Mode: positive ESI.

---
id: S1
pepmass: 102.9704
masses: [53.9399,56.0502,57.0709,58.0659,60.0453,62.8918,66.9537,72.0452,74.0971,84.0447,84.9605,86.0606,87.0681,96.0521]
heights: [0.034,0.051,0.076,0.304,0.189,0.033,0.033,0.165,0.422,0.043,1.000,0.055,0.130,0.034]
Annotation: Losses from the precursor: H2O to 84.9605. No confident formula. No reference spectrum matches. Elutes at 1444 s. Energy setting: 30.

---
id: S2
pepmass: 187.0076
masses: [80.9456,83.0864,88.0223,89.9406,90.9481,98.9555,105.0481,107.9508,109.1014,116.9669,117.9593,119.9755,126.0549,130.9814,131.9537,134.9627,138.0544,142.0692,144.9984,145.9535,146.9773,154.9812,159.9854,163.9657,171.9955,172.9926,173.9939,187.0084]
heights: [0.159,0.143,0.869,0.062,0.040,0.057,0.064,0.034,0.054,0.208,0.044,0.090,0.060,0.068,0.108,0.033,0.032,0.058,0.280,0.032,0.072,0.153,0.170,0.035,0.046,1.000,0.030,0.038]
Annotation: No confident formula. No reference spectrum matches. The spectrum may be mixed. Elutes at 1444 s. Energy setting: 30.

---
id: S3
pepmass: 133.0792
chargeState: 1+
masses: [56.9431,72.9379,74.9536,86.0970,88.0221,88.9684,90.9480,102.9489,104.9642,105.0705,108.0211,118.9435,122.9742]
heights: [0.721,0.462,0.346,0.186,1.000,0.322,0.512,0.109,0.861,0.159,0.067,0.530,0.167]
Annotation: Best ion formula, uncertain: C5H13N2S+. Some main peaks are unassigned, so the spectrum may be mixed. Elutes at 1445 s. Energy setting: 30.

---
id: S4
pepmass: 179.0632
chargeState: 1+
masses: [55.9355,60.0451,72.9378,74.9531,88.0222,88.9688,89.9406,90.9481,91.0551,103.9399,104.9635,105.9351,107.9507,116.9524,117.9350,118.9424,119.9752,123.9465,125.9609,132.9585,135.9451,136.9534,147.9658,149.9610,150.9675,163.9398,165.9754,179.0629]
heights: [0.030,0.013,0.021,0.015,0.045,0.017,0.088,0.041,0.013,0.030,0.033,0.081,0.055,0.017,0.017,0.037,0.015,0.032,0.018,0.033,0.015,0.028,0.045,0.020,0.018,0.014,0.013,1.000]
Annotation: Likely inorganic or metal-containing ion. Elutes at 1445 s. Energy setting: 30.

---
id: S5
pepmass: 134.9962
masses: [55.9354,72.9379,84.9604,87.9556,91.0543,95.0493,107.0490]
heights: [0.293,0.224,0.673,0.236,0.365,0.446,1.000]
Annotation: No confident formula. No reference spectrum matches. Elutes at 1445 s. Energy setting: 30.

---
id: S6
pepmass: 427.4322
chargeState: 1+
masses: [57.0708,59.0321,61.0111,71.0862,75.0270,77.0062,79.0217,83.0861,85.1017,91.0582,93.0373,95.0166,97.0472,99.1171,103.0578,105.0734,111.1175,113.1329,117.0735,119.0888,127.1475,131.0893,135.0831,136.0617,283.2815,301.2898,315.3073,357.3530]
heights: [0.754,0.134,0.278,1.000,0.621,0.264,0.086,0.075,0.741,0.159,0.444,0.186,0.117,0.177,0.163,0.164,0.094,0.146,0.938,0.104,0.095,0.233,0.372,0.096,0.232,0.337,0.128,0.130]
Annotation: Fragments with one fitting formula: 113.1329 C8H17+, 111.1175 C8H15+, 99.1171 C7H15+, 85.1017 C6H13+, 83.0861 C6H11+, 71.0862 C5H11+. No confident formula. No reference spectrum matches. Elutes at 1446 s. Energy setting: 30.

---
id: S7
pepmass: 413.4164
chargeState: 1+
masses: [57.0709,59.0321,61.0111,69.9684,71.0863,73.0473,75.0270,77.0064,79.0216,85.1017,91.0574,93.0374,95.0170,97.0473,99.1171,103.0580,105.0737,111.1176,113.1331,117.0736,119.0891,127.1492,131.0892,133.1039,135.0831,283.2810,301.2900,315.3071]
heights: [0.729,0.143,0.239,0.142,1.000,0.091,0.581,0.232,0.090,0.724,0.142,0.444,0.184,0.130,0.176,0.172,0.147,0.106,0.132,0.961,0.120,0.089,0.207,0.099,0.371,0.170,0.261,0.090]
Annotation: Fragments with one fitting formula: 113.1331 C8H17+, 111.1176 C8H15+, 99.1171 C7H15+, 85.1017 C6H13+, 71.0863 C5H11+. No confident formula. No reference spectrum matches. Elutes at 1447 s. Energy setting: 30.

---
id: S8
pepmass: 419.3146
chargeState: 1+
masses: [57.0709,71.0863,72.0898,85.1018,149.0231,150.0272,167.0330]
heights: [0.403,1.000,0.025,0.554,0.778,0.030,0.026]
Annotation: Fragments with one fitting formula: 85.1018 C6H13+, 71.0863 C5H11+. No confident formula. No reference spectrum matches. Elutes at 1447 s. Energy setting: 30.

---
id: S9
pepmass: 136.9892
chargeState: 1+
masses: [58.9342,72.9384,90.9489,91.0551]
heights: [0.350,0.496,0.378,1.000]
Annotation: Likely inorganic or metal-containing ion. Elutes at 1448 s. Energy setting: 30.

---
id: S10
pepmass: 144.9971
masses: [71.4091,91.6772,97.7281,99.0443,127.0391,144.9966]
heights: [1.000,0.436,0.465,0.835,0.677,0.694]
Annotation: Likely inorganic or metal-containing ion. This scan alone may not settle the call. Elutes at 1448 s. Energy setting: 30.

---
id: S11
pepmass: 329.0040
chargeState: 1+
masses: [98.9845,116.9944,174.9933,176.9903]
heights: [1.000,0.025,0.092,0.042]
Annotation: Best ion formula, uncertain: C9H19Cl3O4P+. What was isolated is the M+2 isotope of that ion. Elutes at 1450 s. Energy setting: 30.

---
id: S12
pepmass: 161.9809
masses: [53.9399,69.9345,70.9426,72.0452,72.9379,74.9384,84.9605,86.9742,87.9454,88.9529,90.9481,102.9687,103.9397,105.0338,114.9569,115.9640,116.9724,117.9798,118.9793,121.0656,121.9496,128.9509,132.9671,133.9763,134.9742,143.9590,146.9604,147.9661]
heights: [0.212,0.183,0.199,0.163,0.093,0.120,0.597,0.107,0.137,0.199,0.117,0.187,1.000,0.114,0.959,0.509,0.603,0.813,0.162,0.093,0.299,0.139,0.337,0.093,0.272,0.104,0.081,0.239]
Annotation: Likely inorganic or metal-containing ion. Elutes at 1451 s. Energy setting: 30.

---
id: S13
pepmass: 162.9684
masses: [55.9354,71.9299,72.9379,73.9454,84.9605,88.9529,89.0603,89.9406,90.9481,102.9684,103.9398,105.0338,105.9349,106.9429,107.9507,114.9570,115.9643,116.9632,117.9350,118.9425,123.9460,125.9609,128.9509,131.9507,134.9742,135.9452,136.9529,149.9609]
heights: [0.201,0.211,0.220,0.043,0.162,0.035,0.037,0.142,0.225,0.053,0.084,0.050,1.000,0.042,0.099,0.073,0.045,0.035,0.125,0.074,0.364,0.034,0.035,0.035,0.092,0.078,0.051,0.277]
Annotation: Likely inorganic or metal-containing ion. Elutes at 1451 s. Energy setting: 30.

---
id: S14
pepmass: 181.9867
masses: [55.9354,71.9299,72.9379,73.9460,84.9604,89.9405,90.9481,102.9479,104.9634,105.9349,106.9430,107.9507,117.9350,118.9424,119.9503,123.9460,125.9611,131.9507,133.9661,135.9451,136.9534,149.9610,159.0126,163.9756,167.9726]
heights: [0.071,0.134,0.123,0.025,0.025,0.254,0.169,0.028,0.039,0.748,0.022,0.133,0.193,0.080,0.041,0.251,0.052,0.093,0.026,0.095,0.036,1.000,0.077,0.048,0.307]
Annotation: Likely inorganic or metal-containing ion. Elutes at 1452 s. Energy setting: 30.

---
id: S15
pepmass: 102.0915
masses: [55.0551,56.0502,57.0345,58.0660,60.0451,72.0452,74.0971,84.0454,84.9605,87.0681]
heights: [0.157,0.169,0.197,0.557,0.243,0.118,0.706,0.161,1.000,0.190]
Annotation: Best ion formula, uncertain: C5H12NO+. Elutes at 1453 s. Energy setting: 30.
Peaks:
74.0971 C4H12N+ (CO lost)
72.0452 C3H6NO+ (C2H6 lost)
60.0451 C2H6NO+ (C3H6 lost)
58.0660 C3H8N+ (C2H4O lost)
57.0345 C3H5O+ (C2H7N lost)
56.0502 C3H6N+ (C2H6O lost)
55.0551 C4H7+ (CH5NO lost)

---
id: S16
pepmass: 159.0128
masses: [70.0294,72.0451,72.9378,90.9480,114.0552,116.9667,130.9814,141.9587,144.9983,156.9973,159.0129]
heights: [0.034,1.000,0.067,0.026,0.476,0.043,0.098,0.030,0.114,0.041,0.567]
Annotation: Likely inorganic or metal-containing ion. This scan alone may not settle the call. Elutes at 1456 s. Energy setting: 30.

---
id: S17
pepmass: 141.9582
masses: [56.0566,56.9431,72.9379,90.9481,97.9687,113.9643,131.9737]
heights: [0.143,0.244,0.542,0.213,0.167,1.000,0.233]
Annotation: Likely inorganic or metal-containing ion. Elutes at 1456 s. Energy setting: 30.

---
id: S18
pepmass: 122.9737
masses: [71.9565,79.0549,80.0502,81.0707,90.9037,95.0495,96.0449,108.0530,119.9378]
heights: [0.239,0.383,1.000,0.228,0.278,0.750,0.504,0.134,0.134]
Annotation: No confident formula. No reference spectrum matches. Elutes at 1457 s. Energy setting: 30.

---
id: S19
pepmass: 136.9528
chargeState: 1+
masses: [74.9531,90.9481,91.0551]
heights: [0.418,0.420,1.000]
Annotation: Reads as iron adduct ion (FeCH5O4+). This scan alone may not settle the call. Elutes at 1459 s. Energy setting: 30.

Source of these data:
Species: Homo sapiens
Instrument: Agilent 6545 QTOF
Strain: MDA-MB-231
Material: breast cancer cells
Extract: 80% methanol
Genotype: control (empty vector)
Run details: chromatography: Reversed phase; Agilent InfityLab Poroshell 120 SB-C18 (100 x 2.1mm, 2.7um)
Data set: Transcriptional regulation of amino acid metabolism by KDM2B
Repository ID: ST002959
